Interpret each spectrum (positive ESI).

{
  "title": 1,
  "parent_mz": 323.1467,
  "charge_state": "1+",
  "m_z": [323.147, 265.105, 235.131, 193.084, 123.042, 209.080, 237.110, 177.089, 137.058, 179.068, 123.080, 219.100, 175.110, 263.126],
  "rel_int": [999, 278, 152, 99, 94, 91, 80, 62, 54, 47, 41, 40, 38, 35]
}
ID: Likely formula C15H24O6 ([M+Na]+, ion C15H24NaO6+). Retention time: 436 s.
Annotated peaks: 323.147 C15H24NaO6+ precursor | 265.105 C12H18NaO5+ loss of C3H6O | 263.126 C13H20NaO4+ loss of C2H4O2 | 237.110 C11H18NaO4+ loss of C4H6O2 | 235.131 C12H20NaO3+ loss of C3H4O3 | 219.100 C11H16NaO3+ | 193.084 C9H14NaO3+ | 179.068 C8H12NaO3+ | 177.089 C9H14NaO2+ | 175.110 C10H16NaO+ | 137.058 C6H10NaO2+

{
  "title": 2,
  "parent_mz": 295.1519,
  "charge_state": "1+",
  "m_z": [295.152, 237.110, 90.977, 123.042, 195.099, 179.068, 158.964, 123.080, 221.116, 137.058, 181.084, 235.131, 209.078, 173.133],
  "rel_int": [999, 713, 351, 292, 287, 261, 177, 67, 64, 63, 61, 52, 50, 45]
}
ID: Best ion formula, uncertain: C14H24NaO5+. Retention time: 437 s.
Annotated peaks: 295.152 C14H24NaO5+ precursor | 237.110 C11H18NaO4+ loss of C3H6O | 235.131 C12H20NaO3+ loss of C2H4O2 | 221.116 C11H18NaO3+ loss of C3H6O2 | 209.078 C9H14NaO4+ loss of C5H10O | 195.099 C9H16NaO3+ | 181.084 C8H14NaO3+ | 179.068 C8H12NaO3+ | 173.133 C13H17+ | 137.058 C6H10NaO2+

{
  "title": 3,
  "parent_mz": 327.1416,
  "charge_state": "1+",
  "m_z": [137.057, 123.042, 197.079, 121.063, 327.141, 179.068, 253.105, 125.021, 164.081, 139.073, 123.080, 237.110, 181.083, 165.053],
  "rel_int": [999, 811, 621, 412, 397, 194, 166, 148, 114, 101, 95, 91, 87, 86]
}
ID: Likely formula C14H24O7 ([M+Na]+, ion C14H24NaO7+). Retention time: 437 s.
Annotated peaks: 327.141 C14H24NaO7+ precursor | 253.105 C11H18NaO5+ loss of C3H6O2 | 237.110 C11H18NaO4+ loss of C3H6O3 | 197.079 C8H14NaO4+ | 181.083 C8H14NaO3+ | 179.068 C8H12NaO3+ | 165.053 C7H10NaO3+ | 139.073 C6H12NaO2+ | 137.057 C6H10NaO2+ | 125.021 C4H6NaO3+ | 121.063 C6H10NaO+

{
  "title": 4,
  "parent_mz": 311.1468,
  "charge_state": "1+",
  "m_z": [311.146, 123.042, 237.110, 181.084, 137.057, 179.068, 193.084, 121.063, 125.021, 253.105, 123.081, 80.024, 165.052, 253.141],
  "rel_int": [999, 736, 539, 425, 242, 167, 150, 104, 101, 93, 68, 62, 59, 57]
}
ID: Likely formula C14H24O6 ([M+Na]+, ion C14H24NaO6+). Retention time: 438 s.
Annotated peaks: 311.146 C14H24NaO6+ precursor | 253.141 C12H22NaO4+ loss of C2H2O2 | 253.105 C11H18NaO5+ loss of C3H6O | 237.110 C11H18NaO4+ loss of C3H6O2 | 193.084 C9H14NaO3+ | 181.084 C8H14NaO3+ | 179.068 C8H12NaO3+ | 165.052 C7H10NaO3+ | 137.057 C6H10NaO2+ | 125.021 C4H6NaO3+ | 121.063 C6H10NaO+

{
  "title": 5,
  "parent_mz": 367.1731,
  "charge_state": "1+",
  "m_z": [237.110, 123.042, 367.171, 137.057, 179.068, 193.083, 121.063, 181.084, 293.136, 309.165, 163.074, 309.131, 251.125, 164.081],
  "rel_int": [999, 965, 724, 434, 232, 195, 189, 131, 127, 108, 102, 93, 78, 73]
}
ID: Likely formula C17H28O7 ([M+Na]+, ion C17H28NaO7+). Retention time: 438 s.
Annotated peaks: 367.171 C17H28NaO7+ precursor | 309.131 C14H22NaO6+ loss of C3H6O | 293.136 C14H22NaO5+ loss of C3H6O2 | 251.125 C12H20NaO4+ | 237.110 C11H18NaO4+ | 193.083 C9H14NaO3+ | 181.084 C8H14NaO3+ | 179.068 C8H12NaO3+ | 163.074 C8H12NaO2+ | 137.057 C6H10NaO2+ | 121.063 C6H10NaO+

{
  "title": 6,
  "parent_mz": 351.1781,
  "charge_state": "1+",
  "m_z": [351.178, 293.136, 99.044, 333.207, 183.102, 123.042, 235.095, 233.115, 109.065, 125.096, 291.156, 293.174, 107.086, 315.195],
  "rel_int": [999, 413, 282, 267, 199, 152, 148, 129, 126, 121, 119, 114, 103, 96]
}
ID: Likely formula C17H28O6 ([M+Na]+, ion C17H28NaO6+). Retention time: 439 s.
Annotated peaks: 351.178 C17H28NaO6+ precursor | 293.174 C17H25O4+ loss of H3NaO2 | 293.136 C14H22NaO5+ loss of C3H6O | 291.156 C15H24NaO4+ loss of C2H4O2 | 235.095 C11H16NaO4+ | 233.115 C12H18NaO3+ | 183.102 C10H15O3+ | 125.096 C8H13O+ | 109.065 C7H9O+ | 107.086 C8H11+ | 99.044 C5H7O2+

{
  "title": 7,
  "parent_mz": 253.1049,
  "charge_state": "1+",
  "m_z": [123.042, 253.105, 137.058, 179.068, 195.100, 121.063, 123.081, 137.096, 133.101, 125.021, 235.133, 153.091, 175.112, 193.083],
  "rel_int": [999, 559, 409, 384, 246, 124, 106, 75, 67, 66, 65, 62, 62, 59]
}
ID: Likely formula C11H18O5 ([M+Na]+, ion C11H18NaO5+). Retention time: 440 s.
Annotated peaks: 253.105 C11H18NaO5+ precursor | 195.100 C9H16NaO3+ loss of C2H2O2 | 193.083 C9H14NaO3+ loss of C2H4O2 | 179.068 C8H12NaO3+ loss of C3H6O2 | 153.091 C9H13O2+ | 137.096 C9H13O+ | 137.058 C6H10NaO2+ | 133.101 C10H13+ | 125.021 C4H6NaO3+ | 121.063 C6H10NaO+

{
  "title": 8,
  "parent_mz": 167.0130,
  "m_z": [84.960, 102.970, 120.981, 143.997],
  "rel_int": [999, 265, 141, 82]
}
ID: Likely inorganic or metal-containing ion. Retention time: 440 s.

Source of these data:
Species named by the depositors: Coral
MS platform: Q Exactive
Project: Coral Organelles
Keywords: Coral, non-targted metabolomics
Accession: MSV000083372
